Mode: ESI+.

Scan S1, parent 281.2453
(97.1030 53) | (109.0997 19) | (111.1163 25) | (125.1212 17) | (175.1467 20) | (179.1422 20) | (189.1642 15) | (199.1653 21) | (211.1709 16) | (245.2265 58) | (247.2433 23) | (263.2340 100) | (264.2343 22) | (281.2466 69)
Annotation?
The ion is C18H33O2+. Retention 438 s.

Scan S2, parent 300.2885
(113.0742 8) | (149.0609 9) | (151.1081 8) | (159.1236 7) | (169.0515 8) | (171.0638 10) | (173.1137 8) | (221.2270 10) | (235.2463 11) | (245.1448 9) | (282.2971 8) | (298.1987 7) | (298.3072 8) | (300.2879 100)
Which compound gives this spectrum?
Best ion formula, uncertain: C18H38NO2+. This scan alone may not settle the call. Retention 433 s.

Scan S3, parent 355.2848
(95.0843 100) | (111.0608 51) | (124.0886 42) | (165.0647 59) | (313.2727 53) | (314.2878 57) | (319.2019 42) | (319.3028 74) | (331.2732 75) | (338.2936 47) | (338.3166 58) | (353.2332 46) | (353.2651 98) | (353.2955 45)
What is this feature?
Best ion formula, uncertain: C21H39O4+. This scan alone may not settle the call. Retention 442 s.

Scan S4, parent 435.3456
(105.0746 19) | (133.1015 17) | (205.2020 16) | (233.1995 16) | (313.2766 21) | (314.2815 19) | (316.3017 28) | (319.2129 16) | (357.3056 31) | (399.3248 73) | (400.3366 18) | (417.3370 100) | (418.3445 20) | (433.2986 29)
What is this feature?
Best ion formula, uncertain: C27H47O4+. (p = 0.87). Retention 445 s.
Peak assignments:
- m/z 417.3370 C27H45O3+ loss of H2O
- m/z 399.3248 C27H43O2+ loss of 2 H2O
- m/z 313.2766 C19H37O3+
- m/z 133.1015 C10H13+

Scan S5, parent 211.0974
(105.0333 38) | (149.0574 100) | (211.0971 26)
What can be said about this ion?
The ion is C11H15O4+. This scan alone may not settle the call. Retention 434 s.

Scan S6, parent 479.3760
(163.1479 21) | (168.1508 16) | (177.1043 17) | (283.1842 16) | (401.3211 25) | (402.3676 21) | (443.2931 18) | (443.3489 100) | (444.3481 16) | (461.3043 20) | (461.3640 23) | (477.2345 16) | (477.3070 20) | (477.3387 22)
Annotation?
Losses from the precursor: H2O to 461.3640. No formula scored well. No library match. Retention 441 s.

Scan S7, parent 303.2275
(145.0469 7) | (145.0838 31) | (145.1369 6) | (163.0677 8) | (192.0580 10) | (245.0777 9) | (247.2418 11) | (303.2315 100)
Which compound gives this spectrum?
The ion is C18H32NaO2+. This ion alone may not settle the call. Retention 439 s.

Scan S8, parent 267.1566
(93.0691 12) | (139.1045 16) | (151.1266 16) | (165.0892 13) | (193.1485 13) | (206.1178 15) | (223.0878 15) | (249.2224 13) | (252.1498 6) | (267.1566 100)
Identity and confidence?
The ion is C15H23O4+. This scan alone may not settle the call. Retention 440 s.

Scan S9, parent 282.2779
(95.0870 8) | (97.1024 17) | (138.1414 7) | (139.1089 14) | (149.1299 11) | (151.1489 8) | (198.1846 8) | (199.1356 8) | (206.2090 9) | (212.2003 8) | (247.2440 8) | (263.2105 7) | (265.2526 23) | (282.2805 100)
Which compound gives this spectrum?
Best ion formula, uncertain: C18H36NO+. Retention 436 s.

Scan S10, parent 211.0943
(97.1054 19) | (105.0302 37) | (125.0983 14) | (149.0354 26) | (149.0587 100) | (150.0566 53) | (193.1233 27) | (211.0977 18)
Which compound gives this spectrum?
Best ion formula, uncertain: C11H15O4+. This scan alone may not settle the call. Some main peaks are unassigned, so the spectrum may be mixed. Retention 435 s.

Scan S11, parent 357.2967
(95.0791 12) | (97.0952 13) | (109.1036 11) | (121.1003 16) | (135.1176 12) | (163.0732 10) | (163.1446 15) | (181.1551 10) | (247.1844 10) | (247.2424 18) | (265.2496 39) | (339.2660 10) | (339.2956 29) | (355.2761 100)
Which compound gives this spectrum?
The ion is C21H41O4+. This scan alone may not settle the call. Some main peaks are unassigned, so the spectrum may be mixed. Retention 440 s.

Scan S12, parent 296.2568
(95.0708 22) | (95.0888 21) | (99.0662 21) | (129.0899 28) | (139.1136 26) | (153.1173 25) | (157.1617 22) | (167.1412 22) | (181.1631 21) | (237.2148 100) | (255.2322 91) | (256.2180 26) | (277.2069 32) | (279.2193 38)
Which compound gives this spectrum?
Best ion formula, uncertain: C18H34NO2+. Some main peaks are unassigned, so the spectrum may be mixed. Retention 429 s.

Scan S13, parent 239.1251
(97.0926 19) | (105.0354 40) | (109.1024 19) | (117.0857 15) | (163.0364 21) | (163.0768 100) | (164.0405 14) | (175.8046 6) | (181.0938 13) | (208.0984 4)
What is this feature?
The ion is C13H19O4+. This scan alone may not settle the call. Retention 437 s.

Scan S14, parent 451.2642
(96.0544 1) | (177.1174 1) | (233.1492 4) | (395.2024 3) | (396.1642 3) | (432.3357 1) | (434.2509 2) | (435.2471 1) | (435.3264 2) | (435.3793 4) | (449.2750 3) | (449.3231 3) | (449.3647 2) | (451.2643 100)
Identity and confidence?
The ion is C23H40NaO7+. This ion alone may not settle the call. Retention 426 s.

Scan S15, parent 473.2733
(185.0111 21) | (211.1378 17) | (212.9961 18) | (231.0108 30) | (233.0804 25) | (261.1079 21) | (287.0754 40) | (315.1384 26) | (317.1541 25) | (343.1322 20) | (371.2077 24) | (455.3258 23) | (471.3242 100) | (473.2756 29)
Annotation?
No formula scored well. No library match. Retention 438 s.

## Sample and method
Species: Homo sapiens
Instrument: maXis
Preparation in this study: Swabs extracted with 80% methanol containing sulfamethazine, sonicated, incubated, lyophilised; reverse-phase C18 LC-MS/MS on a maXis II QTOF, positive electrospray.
Material: skin swab
Extract: 80% methanol
Treatment: decomposition of donor body outdoors
Method: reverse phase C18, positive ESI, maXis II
Clinical group: deceased
Project: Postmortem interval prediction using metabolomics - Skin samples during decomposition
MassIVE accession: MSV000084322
